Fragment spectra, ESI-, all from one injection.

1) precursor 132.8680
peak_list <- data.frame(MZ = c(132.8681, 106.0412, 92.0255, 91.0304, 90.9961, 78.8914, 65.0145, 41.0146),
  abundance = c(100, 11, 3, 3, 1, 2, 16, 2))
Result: Not annotated. It comes off at 0.6 min. Energy setting: 77.

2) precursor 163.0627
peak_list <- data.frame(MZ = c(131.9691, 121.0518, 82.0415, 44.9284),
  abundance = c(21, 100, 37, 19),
  annotation = c(NA, "C5H5N4- (loss of C2H2O)", "C3H4N3- (loss of C4H3NO)", NA))
Result: C7H7N4O-; most likely C7H8N4O as [M-H]-. No structure assigned. It comes off at 0.6 min. Energy setting: 77.
Possible structures for C7H8N4O [M-H]- (probability): 2,5-dimethyl-1H-[1,2,4]triazolo[1,5-a]pyrimidin-7-one, Cc1cc(=O)n2[nH]c(C)nc2n1 6%; N-(4-cyano-5-methyl-1H-pyrazol-3-yl)acetamide, CC(=O)Nc1n[nH]c(C)c1C#N 4%; 3,7-dimethyl-1H-[1,2,4]triazolo[4,3-a]pyrimidin-5-one, Cc1cc(=O)n2c(C)n[nH]c2n1 3%; other 87%

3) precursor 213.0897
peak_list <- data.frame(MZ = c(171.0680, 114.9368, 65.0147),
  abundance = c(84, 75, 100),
  annotation = c("C9H7N4- (loss of CH2N2)", NA, "C3HN2- (loss of C7H8N4)"))
Result: C10H9N6-; most likely C10H10N6 as [M-H]-. No structure assigned. This scan alone may not settle the call. It comes off at 0.6 min. Energy setting: 77.

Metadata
Species: Escherichia coli
Acquired on: Thermo Orbitrap Exploris 240
Strain: clinical isolate
Treatment: untreated growth control
Time: 2 h
Material: bacterial cell pellet
Sample: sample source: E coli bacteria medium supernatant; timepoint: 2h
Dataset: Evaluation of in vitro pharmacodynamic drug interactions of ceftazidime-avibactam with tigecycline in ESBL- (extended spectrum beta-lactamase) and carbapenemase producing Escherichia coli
